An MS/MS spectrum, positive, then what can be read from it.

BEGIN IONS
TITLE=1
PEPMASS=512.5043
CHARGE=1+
512.501 999 C32H66NO3+ precursor
256.262 274 C16H34NO+
283.261 208 C18H35O2+
46.065 68 C2H8N+
57.070 30 C4H9+
235.128 23
184.070 22
257.261 18
233.111 17
81.068 17
97.104 16
261.248 14
289.172 14
166.168 13
262.151 13
165.162 13
301.209 13
71.087 13
END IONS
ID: Ion formula probably C32H66NO3+. Confidence 0.81.

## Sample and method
Organism: Homo sapiens
Instrument: 6545 Q-TOF LC/MS
Project: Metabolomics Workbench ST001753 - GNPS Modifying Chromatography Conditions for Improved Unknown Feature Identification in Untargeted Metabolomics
